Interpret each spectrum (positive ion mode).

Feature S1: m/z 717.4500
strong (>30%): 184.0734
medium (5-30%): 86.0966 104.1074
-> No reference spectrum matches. Formula: undetermined. Fragments with one fitting formula: 104.1074 C5H14NO+, 86.0966 C5H12N+. tR 6.8 min.

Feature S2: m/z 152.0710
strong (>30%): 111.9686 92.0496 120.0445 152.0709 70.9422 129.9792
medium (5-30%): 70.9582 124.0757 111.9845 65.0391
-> Tentative composition C8H10NO2+. A better scan would help confirm this. tR 2.9 min.

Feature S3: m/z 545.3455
strong (>30%): 545.3453 [C30H50NaO7+ (precursor)] 317.2084 [C18H30NaO3+]
medium (5-30%): 373.2370 [C23H33O4+ (C7H17NaO3 lost)] 67.0546 [C5H7+] 107.0856 [C8H11+] 81.0700 [C6H9+] 109.1011 [C8H13+] 238.8539 71.0856 [C5H11+] 251.1268
-> Tentative composition C30H50NaO7+. tR 7.5 min.

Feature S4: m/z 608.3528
strong (>30%): 184.0735 [C5H15NO4P+]
medium (5-30%): 81.0702 [C6H9+] 467.3836 104.1075 [C5H14NO+] 86.0969 [C5H12N+] 57.0706 [C4H9+]
weak (<5%): 71.0861 85.1014
-> A weak lead: PE 24:2;O2, C29H54NO10P, [M+H]+. tR 7.4 min.

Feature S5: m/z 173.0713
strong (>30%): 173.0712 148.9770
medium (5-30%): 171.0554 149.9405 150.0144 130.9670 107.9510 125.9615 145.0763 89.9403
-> Tentative composition C10H9N2O+. A better scan would help confirm this. tR 3.0 min.

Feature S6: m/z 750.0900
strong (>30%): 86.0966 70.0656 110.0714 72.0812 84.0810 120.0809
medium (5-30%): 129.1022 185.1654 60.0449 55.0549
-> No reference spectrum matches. Formula: undetermined. Fragments with one fitting formula: 129.1022 C6H13N2O+, 120.0809 C8H10N+, 110.0714 C5H8N3+, 86.0966 C5H12N+, 84.0810 C5H10N+, 72.0812 C4H10N+, 70.0656 C4H8N+, 60.0449 C2H6NO+, 55.0549 C4H7+. Commonly read as 120.0809 (phenylalanine immonium), 110.0714 (histidine immonium), 86.0966 (leucine or isoleucine immonium), though other structures fit. tR 4.5 min.

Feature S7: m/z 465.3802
strong (>30%): 89.0599 133.0863 293.2103
medium (5-30%): 71.0859 [C5H11+] 184.0745 99.0807 [C6H11O+] 283.1752 [C12H27O7+ (C13H26 lost)] 83.0862 [C6H11+] 115.0753 [C6H11O2+] 79.0548 [C6H7+]
-> Tentatively CCCCCCCCCCCCCOCCOCCOCCOCCOCCOCCO or a related isomer (C25H52O7, [M+H]+). Likely class: Organooxygen compounds. tR 7.4 min.
Structure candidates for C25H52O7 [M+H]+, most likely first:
CCCCCCCCCCCCCOCCOCCOCCOCCOCCOCCO, p=53%
CC(C)CCCCCCCCCCOCCOCCOCCOCCOCCOCCO, p=7%
not listed, p=40%

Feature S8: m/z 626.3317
strong (>30%): 441.3215 [C25H45O6+ (C3H8NO6P lost)] 341.3059 [C21H41O3+] 184.0736 [C5H15NO4P+] 175.0601 [C7H11O5+]
medium (5-30%): 101.0235 [C4H5O3+] 95.0858 [C7H11+] 57.0704 [C4H9+] 71.0860 [C5H11+] 97.1014 [C7H13+] 88.0393 [C3H6NO2+]
-> Tentative composition C28H53NO12P+. tR 7.2 min.

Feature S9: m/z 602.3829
strong (>30%): 211.0968 [C11H15O4+] 137.0599 [C8H9O2+]
medium (5-30%): 392.2936 [C20H43NO4P+] 294.3146 109.0645 [C7H9O+] 81.0337 [C5H5O+] 79.0543 [C6H7+] 533.5412 517.6300 129.0550 [C6H9O3+]
-> Probably PE 26:3, C31H56NO8P, as [M+H]+. tR 7.3 min.

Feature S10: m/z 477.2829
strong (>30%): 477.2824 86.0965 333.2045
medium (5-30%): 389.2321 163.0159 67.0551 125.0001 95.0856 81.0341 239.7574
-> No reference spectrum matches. Formula: undetermined. Fragments with one fitting formula: 95.0856 C7H11+, 86.0965 C5H12N+, 81.0341 C5H5O+. Commonly read as 86.0965 (leucine or isoleucine immonium), though other structures fit. tR 6.7 min.

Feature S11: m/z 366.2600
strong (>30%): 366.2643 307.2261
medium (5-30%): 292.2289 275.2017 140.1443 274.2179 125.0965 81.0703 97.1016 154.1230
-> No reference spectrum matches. Formula: undetermined. Fragments with one fitting formula: 154.1230 C9H16NO+, 125.0965 C8H13O+, 97.1016 C7H13+, 81.0703 C6H9+. tR 7.0 min.

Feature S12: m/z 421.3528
strong (>30%): 89.0598 133.0858
medium (5-30%): 277.2172 239.1485 [C10H23O6+ (C13H26 lost)] 184.0734 81.0702 [C6H9+] 177.1128 155.0107 71.0495 [C4H7O+] 67.0546 [C5H7+]
-> Likely formula C23H48O6 ([M+H]+, ion C23H49O6+). tR 7.4 min.
Structure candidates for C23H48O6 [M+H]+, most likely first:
2-[2-[2-[2-(2-tridecoxyethoxy)ethoxy]ethoxy]ethoxy]ethanol, CCCCCCCCCCCCCOCCOCCOCCOCCOCCO, p=16%
CCCCCCCCCCCC(C)OCCOCCOCCOCCOCCO (in silico), p=8%
not listed, p=76%

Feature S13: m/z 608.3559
strong (>30%): 184.0735
medium (5-30%): 86.0968 [C5H12N+] 104.1071 [C5H14NO+]
weak (<5%): 221.2738
-> Tentative composition C27H56NNaO10P+. Another ion of the same compound would help confirm this. tR 6.2 min.

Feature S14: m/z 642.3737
strong (>30%): 459.3080 86.0966 [C5H12N+] 146.9817 [C2H5NaO4P+] 583.3008 [C28H49NaO9P+ (C3H9N lost)]
medium (5-30%): 71.0496 [C4H7O+] 81.0336 [C5H5O+] 69.0703 [C5H9+] 57.0706 [C4H9+] 151.1863 95.0855 [C7H11+]
-> Tentative composition C31H58NNaO9P+. tR 6.8 min.

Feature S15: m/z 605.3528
strong (>30%): 159.1131 [C7H15N2O2+] 72.0812 [C4H10N+] 187.1080 [C8H15N2O3+]
medium (5-30%): 171.0761 [C7H11N2O3+] 339.1662 357.1772 270.1458 [C12H20N3O4+] 224.1400 [C11H18N3O2+] 456.2450 [C20H34N5O7+ (C6H15NO3 lost)] 86.0965 [C5H12N+]
-> Likely formula C26H48N6O10 ([M+H]+, ion C26H49N6O10+). tR 2.8 min.

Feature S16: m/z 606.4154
strong (>30%): 184.0735 [C5H15NO4P+]
medium (5-30%): 81.0701 [C6H9+] 86.0965 [C5H12N+] 465.3617 125.0003 [C2H6O4P+]
-> Probably PC 23:1, C31H60NO8P, as [M+H]+. A better scan would help confirm this. tR 7.0 min.

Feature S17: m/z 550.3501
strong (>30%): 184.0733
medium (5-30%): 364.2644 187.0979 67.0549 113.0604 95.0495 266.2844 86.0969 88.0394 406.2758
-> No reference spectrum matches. Formula: undetermined. Fragments with one fitting formula: 113.0604 C6H9O2+, 95.0495 C6H7O+, 88.0394 C3H6NO2+, 86.0969 C5H12N+, 67.0549 C5H7+. tR 6.6 min.

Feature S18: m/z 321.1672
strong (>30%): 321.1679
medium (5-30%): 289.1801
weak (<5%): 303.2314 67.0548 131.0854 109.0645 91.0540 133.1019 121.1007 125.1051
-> Tentative composition C16H26NaO5+. tR 6.0 min.

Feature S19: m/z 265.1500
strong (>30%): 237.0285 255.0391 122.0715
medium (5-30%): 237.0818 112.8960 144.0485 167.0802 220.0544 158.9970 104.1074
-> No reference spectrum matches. Formula: undetermined. Fragments with one fitting formula: 122.0715 C6H8N3+, 104.1074 C5H14NO+. tR 0.2 min.

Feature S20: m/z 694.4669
strong (>30%): 184.0735 [C5H15NO4P+]
medium (5-30%): 86.0966 [C5H12N+] 146.9822 511.3386 [C25H52O8P+ (C10H17NO2 lost)]
weak (<5%): 185.0762
-> Probably PC 27:1;O2, C35H69NO10P, as [M]+. tR 7.2 min.

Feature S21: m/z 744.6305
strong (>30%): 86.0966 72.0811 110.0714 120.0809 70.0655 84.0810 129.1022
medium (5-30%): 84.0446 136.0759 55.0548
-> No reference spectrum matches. Formula: undetermined. Fragments with one fitting formula: 136.0759 C8H10NO+, 129.1022 C6H13N2O+, 120.0809 C8H10N+, 110.0714 C5H8N3+, 86.0966 C5H12N+, 84.0810 C5H10N+, 84.0446 C4H6NO+, 72.0811 C4H10N+, 70.0655 C4H8N+, 55.0548 C4H7+. Commonly read as 136.0759 (tyrosine immonium), 120.0809 (phenylalanine immonium), 110.0714 (histidine immonium), though other structures fit. tR 4.7 min.

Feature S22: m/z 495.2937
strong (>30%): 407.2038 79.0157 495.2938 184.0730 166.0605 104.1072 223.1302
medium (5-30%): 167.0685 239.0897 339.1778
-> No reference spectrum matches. Formula: undetermined. Fragments with one fitting formula: 104.1072 C5H14NO+. Commonly read as 104.1072 (choline), though other structures fit. tR 6.6 min.

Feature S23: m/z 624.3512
strong (>30%): 439.3426 [C26H47O5+ (C3H8NO6P lost)] 71.0496 [C4H7O+] 99.0442 [C5H7O2+]
medium (5-30%): 57.0705 [C4H9+] 184.0739 [C5H15NO4P+] 71.0859 [C5H11+] 95.0856 [C7H11+] 440.3475 83.0858 [C6H11+] 109.1013 [C8H13+]
-> A weak lead: PS 23:1;O, C29H54NO11P, [M+H]+. tR 7.4 min.

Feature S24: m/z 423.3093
strong (>30%): 145.0863 [C7H13O3+] 89.0598 261.2208 [C18H29O+ (C7H14O4 lost)] 71.0495 [C4H7O+] 81.0703 [C6H9+]
medium (5-30%): 95.0857 [C7H11+] 93.0699 [C7H9+] 184.0737 [C9H12O4+•] 121.1015 [C9H13+] 107.0856 [C8H11+]
-> Tentative composition C25H43O5+. tR 7.1 min.

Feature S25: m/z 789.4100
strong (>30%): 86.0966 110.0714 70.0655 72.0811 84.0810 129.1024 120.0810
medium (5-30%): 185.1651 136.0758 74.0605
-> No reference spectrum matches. Formula: undetermined. Fragments with one fitting formula: 136.0758 C8H10NO+, 129.1024 C6H13N2O+, 120.0810 C8H10N+, 110.0714 C5H8N3+, 86.0966 C5H12N+, 84.0810 C5H10N+, 74.0605 C3H8NO+, 72.0811 C4H10N+, 70.0655 C4H8N+. Commonly read as 120.0810 (phenylalanine immonium), 110.0714 (histidine immonium), 86.0966 (leucine or isoleucine immonium), though other structures fit. tR 4.4 min.

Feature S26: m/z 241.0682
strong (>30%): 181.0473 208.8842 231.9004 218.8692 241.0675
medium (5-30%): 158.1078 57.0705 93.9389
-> [M+Na]+ of C9H14O6; best candidate, uncertain: triacetin, CC(=O)OCC(COC(C)=O)OC(C)=O. tR 4.9 min.

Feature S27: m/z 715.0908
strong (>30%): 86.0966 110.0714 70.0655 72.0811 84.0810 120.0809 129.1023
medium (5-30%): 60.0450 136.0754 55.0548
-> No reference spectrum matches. Formula: undetermined. Fragments with one fitting formula: 129.1023 C6H13N2O+, 120.0809 C8H10N+, 110.0714 C5H8N3+, 86.0966 C5H12N+, 84.0810 C5H10N+, 72.0811 C4H10N+, 70.0655 C4H8N+, 60.0450 C2H6NO+, 55.0548 C4H7+. Commonly read as 120.0809 (phenylalanine immonium), 110.0714 (histidine immonium), 86.0966 (leucine or isoleucine immonium), though other structures fit. tR 4.4 min.

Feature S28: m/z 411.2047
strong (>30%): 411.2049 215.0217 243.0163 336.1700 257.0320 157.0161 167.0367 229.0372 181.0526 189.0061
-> Likely metal adduct ion. tR 7.4 min.

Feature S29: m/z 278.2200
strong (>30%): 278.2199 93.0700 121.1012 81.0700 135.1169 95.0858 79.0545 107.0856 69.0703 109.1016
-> A weak lead: FA 18:3;O, C18H30O3, [M+H-H2O]+. What was isolated is the M+1 isotope of that ion. tR 5.4 min.

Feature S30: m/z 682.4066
strong (>30%): 499.3397 86.0967 [C5H12N+] 623.3351 [C31H53NaO9P+ (C3H9N lost)] 146.9818 [C2H5NaO4P+] 184.0741
medium (5-30%): 341.3061 [C21H41O3+] 500.3436 185.0782 369.2105 430.3621
-> Likely formula C34H62NO9P ([M+Na]+, ion C34H62NNaO9P+). Likely class: Glycerophospholipids. tR 7.1 min.

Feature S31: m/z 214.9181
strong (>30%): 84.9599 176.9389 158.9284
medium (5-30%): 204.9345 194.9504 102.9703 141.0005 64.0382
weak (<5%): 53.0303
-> Likely inorganic or metal-containing ion. tR 3.4 min.

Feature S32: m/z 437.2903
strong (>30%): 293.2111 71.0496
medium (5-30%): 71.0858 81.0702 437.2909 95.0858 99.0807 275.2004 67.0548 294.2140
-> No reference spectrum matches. Formula candidates: C25H41O6+, score 0.85. Under C25H41O6+: assigned ions: 293.2111 C18H29O3+, 275.2004 C18H27O2+, 99.0807 C6H11O+, 95.0858 C7H11+, 81.0702 C6H9+, 71.0858 C5H11+, 71.0496 C4H7O+, 67.0548 C5H7+. tR 6.8 min.

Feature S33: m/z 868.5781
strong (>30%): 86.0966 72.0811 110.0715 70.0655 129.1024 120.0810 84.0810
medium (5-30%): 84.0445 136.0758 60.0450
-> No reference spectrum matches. Formula: undetermined. Fragments with one fitting formula: 136.0758 C8H10NO+, 129.1024 C6H13N2O+, 120.0810 C8H10N+, 110.0715 C5H8N3+, 86.0966 C5H12N+, 84.0810 C5H10N+, 84.0445 C4H6NO+, 72.0811 C4H10N+, 70.0655 C4H8N+, 60.0450 C2H6NO+. Commonly read as 120.0810 (phenylalanine immonium), 110.0715 (histidine immonium), 86.0966 (leucine or isoleucine immonium), though other structures fit. tR 4.7 min.

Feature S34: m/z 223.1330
strong (>30%): 223.1332 [C13H19O3+ (precursor)]
medium (5-30%): 200.9730 109.0655 [C7H9O+ (C6H10O2 lost)] 95.0491 [C6H7O+ (C7H12O2 lost)]
weak (<5%): 107.0495 [C7H7O+ (C6H12O2 lost)] 221.1140 177.9559 95.0860 [C7H11+ (C6H8O3 lost)] 190.1416 175.1557
-> Likely formula C13H18O3 ([M+H]+, ion C13H19O3+). tR 5.8 min.
Structure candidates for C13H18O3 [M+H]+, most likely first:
orziloben, CCCCCOc1cccc(C(=O)O)c1C, p=27%
4-[(4-methoxyphenyl)methoxy]-2-methylbut-2-en-1-ol, COc1ccc(COCC=C(C)CO)cc1, p=4%
not listed, p=69%

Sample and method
Source: Mus musculus
Acquired on: Q Exactive
Extract: methanol-water (1:1)
Method: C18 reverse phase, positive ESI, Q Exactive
Material: ovary
Sex: female
Title: ABX 3D Mouse Plates 17-21
Repository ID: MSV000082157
